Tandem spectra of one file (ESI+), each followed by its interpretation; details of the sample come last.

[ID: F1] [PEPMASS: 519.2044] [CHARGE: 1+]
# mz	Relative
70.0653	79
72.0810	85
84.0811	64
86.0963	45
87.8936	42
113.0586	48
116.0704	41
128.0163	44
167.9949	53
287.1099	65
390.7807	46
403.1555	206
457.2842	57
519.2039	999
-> Low-mass fragments fit 116.0704 C5H10NO2+, 86.0963 C5H12N+, 84.0811 C5H10N+, 72.0810 C4H10N+, 70.0653 C4H8N+. Observed at 81 s.

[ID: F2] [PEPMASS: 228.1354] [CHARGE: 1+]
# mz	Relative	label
69.0703	38
70.0654	171	C4H8N+
72.0811	51	C4H10N+
84.0809	78	C5H10N+
86.0965	710	C5H12N+
110.0602	14
114.0663	24
116.0706	999	C5H10NO2+
118.0863	15
126.0659	51	C5H8N3O+
137.0600	15
155.1185	34
165.0552	42
167.0707	37
182.0645	25
182.0813	14
182.1288	258	C9H16N3O+
183.0638	50
183.1131	39
183.1320	27
210.0773	14
228.1350	412	C10H18N3O3+ (precursor)
-> Ion C10H18N3O3+, likely [M+H]+ of C10H17N3O3; structure open. Class: Carboxylic acids and derivatives. Observed at 62 s.
Ranked candidates for C10H17N3O3 [M+H]+: CCC(C)C(NC(=O)C=CC(=N)N)C(=O)O (in silico) 19%; none of these 81%

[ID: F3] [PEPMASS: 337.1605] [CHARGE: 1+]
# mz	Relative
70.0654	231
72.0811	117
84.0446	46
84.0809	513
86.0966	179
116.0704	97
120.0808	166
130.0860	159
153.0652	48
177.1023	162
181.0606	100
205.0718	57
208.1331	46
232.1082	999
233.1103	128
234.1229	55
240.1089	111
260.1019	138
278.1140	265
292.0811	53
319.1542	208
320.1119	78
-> Low-mass fragments fit 120.0808 C8H10N+, 116.0704 C5H10NO2+, 86.0966 C5H12N+, 84.0809 C5H10N+, 72.0811 C4H10N+, 70.0654 C4H8N+. Observed at 46 s.

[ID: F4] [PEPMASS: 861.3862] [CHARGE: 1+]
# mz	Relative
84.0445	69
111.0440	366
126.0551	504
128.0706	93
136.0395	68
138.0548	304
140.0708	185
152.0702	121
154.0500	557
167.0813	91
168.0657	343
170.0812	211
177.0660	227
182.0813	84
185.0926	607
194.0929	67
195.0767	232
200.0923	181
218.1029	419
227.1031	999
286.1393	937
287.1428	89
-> Low-mass fragments fit 84.0445 C4H6NO+. Observed at 52 s.

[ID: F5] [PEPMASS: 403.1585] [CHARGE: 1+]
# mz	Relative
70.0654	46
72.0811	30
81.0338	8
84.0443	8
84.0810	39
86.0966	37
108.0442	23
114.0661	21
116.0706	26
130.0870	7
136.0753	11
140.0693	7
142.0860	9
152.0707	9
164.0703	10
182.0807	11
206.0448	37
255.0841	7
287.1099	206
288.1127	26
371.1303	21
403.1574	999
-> Low-mass fragments fit 116.0706 C5H10NO2+, 86.0966 C5H12N+, 84.0810 C5H10N+, 72.0811 C4H10N+, 70.0654 C4H8N+. Observed at 49 s.

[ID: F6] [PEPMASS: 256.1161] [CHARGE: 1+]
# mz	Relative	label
69.0703	70	C5H9+
70.0655	340	C4H8N+
72.0810	157	C4H10N+
74.0716	84
84.0809	267	C5H10N+
86.0967	175	C5H12N+
98.0965	518	C6H12N+
107.0490	149	C7H7O+
110.0714	230
112.1123	135	C7H14N+
116.0706	73	C5H10NO2+
129.1384	191
157.1339	72
173.1327	81
181.0854	184	C10H13O3+
203.2229	92
210.0763	94
232.9286	105
238.1072	73
239.0825	95
251.0695	156
256.1158	999	C10H19NNaO5+ (precursor)
-> Tentative composition C10H19NNaO5+. A better scan would help confirm this. Observed at 97 s.
Ranked candidates for C10H19NO5 [M+Na]+: Hopantenic acid, CC(C)(CO)C(O)C(=O)NCCCC(=O)O 29%; none of these 71%

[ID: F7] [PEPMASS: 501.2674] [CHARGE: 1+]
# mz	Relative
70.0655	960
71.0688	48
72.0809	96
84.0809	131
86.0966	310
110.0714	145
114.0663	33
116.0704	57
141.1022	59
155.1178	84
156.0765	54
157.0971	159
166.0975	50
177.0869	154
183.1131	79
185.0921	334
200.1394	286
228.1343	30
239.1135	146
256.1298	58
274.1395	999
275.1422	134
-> Low-mass fragments fit 116.0704 C5H10NO2+, 86.0966 C5H12N+, 84.0809 C5H10N+, 72.0809 C4H10N+, 70.0655 C4H8N+. Observed at 96 s.

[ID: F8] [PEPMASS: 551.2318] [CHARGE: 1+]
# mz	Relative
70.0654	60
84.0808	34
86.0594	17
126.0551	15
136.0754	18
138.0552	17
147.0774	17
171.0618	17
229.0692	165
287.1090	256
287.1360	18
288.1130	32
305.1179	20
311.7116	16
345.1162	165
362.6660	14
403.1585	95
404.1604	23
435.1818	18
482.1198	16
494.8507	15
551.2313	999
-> Low-mass fragments fit 138.0552 C7H8NO2+, 86.0594 C4H8NO+, 84.0808 C5H10N+, 70.0654 C4H8N+. Observed at 85 s.

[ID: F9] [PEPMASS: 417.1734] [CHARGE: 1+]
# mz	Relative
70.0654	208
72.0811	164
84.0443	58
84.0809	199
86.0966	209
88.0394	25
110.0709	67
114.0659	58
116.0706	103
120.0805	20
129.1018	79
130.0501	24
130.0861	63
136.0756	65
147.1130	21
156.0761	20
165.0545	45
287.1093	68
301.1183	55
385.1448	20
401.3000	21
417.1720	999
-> Low-mass fragments fit 156.0761 C6H10N3O2+, 130.0501 C5H8NO3+, 120.0805 C8H10N+, 116.0706 C5H10NO2+, 110.0709 C5H8N3+, 88.0394 C3H6NO2+, 86.0966 C5H12N+, 84.0809 C5H10N+, 84.0443 C4H6NO+, 72.0811 C4H10N+, 70.0654 C4H8N+. Ranked ion formulas (unconfirmed): C15H25N6O8+, score 0.15. Observed at 96 s.

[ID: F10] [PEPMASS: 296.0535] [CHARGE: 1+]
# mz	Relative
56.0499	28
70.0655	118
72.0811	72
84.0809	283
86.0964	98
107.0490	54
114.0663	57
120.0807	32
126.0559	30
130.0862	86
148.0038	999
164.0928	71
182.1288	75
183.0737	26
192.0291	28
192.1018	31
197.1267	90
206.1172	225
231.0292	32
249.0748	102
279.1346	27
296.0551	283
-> Low-mass fragments fit 86.0964 C5H12N+, 84.0809 C5H10N+, 72.0811 C4H10N+, 70.0655 C4H8N+. Ranked ion formulas (unconfirmed): C9H15NO8P+, score 0.23. Observed at 62 s.

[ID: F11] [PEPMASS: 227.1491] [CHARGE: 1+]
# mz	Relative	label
69.0702	106	C5H9+
84.0809	288	C5H10N+
85.0649	166	C5H9O+
86.0966	165	C5H12N+
121.1013	104
125.0818	170	C5H9N4+
126.0550	219	C6H8NO2+
131.0855	135
140.0708	88	C7H10NO2+
149.0960	219
163.1120	102
167.0706	99
167.1067	200
180.1142	123	C9H14N3O+
181.1448	838	C9H17N4+
182.0812	155
182.1489	100
191.1063	146	C10H13N3O+•
209.1180	99
210.0758	417
210.1136	101
227.1508	999	C10H19N4O2+ (precursor)
-> Ion C10H19N4O2+, likely [M+H]+ of C10H18N4O2; structure open. Class: Carboxylic acids and derivatives. A better scan would help confirm this. Observed at 88 s.

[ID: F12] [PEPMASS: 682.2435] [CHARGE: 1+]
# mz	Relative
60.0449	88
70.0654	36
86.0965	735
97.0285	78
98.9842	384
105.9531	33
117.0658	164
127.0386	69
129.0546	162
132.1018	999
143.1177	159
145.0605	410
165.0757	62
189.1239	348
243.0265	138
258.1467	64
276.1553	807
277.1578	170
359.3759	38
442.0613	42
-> Low-mass fragments fit 145.0605 C5H9N2O3+, 117.0658 C4H9N2O2+, 86.0965 C5H12N+, 60.0449 C2H6NO+. Observed at 45 s.

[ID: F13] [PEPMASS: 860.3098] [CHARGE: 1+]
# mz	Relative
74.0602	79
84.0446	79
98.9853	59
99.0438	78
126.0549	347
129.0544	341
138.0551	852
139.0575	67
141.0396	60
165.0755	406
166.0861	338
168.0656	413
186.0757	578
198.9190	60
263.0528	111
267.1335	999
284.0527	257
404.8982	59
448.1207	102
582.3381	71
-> Low-mass fragments fit 84.0446 C4H6NO+, 74.0602 C3H8NO+. Observed at 71 s.

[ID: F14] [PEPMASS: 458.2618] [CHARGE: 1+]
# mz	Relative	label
69.0340	84	C4H5O+
70.0654	234	C4H8N+
72.0809	64	C4H10N+
81.0338	473	C5H5O+
83.0492	37
84.0443	29
84.0809	100	C5H10N+
86.0967	31
99.0442	352	C5H7O2+
110.0712	29
116.0708	34
117.0546	999	C5H9O3+
118.0579	39
119.0492	27
141.1029	29
151.0753	111	C9H11O2+
156.0770	86	C6H10N3O2+
162.1123	26
187.1075	76	C8H15N2O3+
197.0804	159	C10H13O4+
215.1398	40
233.1023	100
-> Ion formula C20H36N5O7+; adduct and structure open. Class: Polypeptides. A better scan would help confirm this. Observed at 53 s.

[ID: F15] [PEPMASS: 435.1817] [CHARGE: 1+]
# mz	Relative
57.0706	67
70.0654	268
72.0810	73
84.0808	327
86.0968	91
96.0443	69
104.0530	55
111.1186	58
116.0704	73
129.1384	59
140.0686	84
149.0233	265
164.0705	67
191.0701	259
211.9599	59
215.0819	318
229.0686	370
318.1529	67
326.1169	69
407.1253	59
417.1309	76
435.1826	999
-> Low-mass fragments fit 129.1384 C7H17N2+, 116.0704 C5H10NO2+, 86.0968 C5H12N+, 84.0808 C5H10N+, 72.0810 C4H10N+, 70.0654 C4H8N+, 57.0706 C4H9+. Observed at 76 s.

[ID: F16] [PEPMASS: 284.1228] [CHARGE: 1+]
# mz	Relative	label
70.0655	39
84.0809	82	C5H10N+
136.0757	156	C8H10NO+
146.0601	75	C9H8NO+
152.0707	77	C8H10NO2+
161.0711	71	C9H9N2O+
180.0655	496	C9H10NO3+
182.0812	362	C9H12NO3+
188.0705	309	C11H10NO2+
194.0805	36
203.0816	94	C11H11N2O2+
204.0659	38
205.0972	57	C11H13N2O2+
207.0766	242	C10H11N2O3+
208.0605	999	C10H10NO4+
222.0762	335	C11H12NO4+
225.0871	448	C10H13N2O4+
232.0604	380
249.0869	269	C12H13N2O4+
250.0706	828
267.0982	64	C12H15N2O5+
284.1188	35
-> Tentative composition C12H18N3O5+. A better scan would help confirm this. Observed at 44 s.

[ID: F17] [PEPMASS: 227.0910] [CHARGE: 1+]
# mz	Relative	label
69.0702	33
70.0655	56
84.0809	76
86.0964	41
112.0504	40
116.0707	31
121.0648	49	C8H9O+
123.0440	270	C7H7O2+
124.0476	31
135.0804	65	C9H11O+
149.0598	999	C9H9O2+
150.0629	112
163.0753	814	C10H11O2+
164.0793	93
167.0705	73	C9H11O3+
180.1136	75
181.1450	37
182.0810	29
191.0702	496	C11H11O3+
192.0738	70
209.0802	94	C11H13O4+
210.0763	47
-> Tentatively 4-Hydroxy-5-(3,5-dihydroxyphenyl)valeric acid, O=C(O)CCC(O)Cc1cc(O)cc(O)c1 or a related isomer (C11H14O5, [M+H]+). Observed at 74 s.
Ranked candidates for C11H14O5 [M+H]+: 4-Hydroxy-5-(3,5-dihydroxyphenyl)valeric acid, O=C(O)CCC(O)Cc1cc(O)cc(O)c1 40%; 4-(2,4-dihydroxyphenyl)-4-hydroxypentanoic acid, CC(O)(CCC(=O)O)c1ccc(O)cc1O 5%; 4-(3,5-dihydroxyphenyl)-4-hydroxypentanoic acid, CC(O)(CCC(=O)O)c1cc(O)cc(O)c1 5%; none of these 50%

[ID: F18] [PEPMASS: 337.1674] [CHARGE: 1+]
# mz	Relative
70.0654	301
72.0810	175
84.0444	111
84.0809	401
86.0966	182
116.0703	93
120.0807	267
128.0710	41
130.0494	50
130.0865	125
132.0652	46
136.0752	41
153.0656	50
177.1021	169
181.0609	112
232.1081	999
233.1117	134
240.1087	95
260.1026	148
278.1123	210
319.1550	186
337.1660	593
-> Low-mass fragments fit 120.0807 C8H10N+, 116.0703 C5H10NO2+, 86.0966 C5H12N+, 84.0809 C5H10N+, 84.0444 C4H6NO+, 72.0810 C4H10N+, 70.0654 C4H8N+. Ranked ion formulas (unconfirmed): C17H26N2O3P+, score 0.11. Observed at 47 s.

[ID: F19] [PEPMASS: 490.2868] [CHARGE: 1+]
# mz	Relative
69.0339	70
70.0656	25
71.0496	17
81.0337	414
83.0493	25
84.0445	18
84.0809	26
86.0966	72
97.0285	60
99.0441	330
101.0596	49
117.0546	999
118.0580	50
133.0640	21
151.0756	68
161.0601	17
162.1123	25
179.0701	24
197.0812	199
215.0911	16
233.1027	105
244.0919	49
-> Low-mass fragments fit 117.0546 C5H9O3+, 86.0966 C5H12N+, 69.0339 C4H5O+. Observed at 61 s.

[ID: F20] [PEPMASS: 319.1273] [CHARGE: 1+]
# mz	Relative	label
70.0655	229	C4H8N+
72.0810	123	C4H10N+
84.0446	42	C4H6NO+
84.0809	313	C5H10N+
86.0965	200	C5H12N+
110.0714	78
116.0706	95	C5H10NO2+
130.0862	40	C6H12NO2+
137.0598	65	C8H9O2+
170.0601	145	C11H8NO+
193.0860	85	C11H13O3+
203.0561	83
211.0866	899	C13H11N2O+
212.0900	142
223.0865	41	C14H11N2O+
241.0974	160	C14H13N2O2+
247.0871	89	C16H11N2O+
265.0963	84	C16H13N2O2+
283.1072	40	C16H15N2O3+
301.1172	556	C16H17N2O4+
302.1226	126
319.1290	999	C16H19N2O5+ (precursor)
-> Tentative composition C16H19N2O5+. Observed at 91 s.

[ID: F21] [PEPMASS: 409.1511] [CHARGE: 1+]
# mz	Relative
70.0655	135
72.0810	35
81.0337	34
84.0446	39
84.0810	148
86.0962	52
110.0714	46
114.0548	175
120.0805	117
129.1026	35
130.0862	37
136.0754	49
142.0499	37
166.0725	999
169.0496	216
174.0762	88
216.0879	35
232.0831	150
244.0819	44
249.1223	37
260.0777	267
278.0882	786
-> Low-mass fragments fit 120.0805 C8H10N+, 114.0548 C5H8NO2+, 86.0962 C5H12N+, 84.0810 C5H10N+, 70.0655 C4H8N+. Observed at 49 s.

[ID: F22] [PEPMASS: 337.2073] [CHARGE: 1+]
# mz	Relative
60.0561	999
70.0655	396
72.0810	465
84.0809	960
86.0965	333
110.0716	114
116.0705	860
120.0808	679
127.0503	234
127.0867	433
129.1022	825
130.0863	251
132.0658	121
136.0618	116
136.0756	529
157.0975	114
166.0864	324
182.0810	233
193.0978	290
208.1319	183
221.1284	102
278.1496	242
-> Low-mass fragments fit 132.0658 C5H10NO3+, 120.0808 C8H10N+, 116.0705 C5H10NO2+, 86.0965 C5H12N+, 84.0809 C5H10N+, 72.0810 C4H10N+, 70.0655 C4H8N+. Observed at 67 s.

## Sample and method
Organism or sample type: Mus musculus
MS platform: Q Exactive
Study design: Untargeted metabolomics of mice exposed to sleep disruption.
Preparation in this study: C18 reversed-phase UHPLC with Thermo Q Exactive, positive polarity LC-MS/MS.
Strain: C57BL/6N
Method: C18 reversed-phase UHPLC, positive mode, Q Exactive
Treatment: sleep disruption (group not specified)
Dataset: ONR MouseStudy
Tags: Sleep disruption
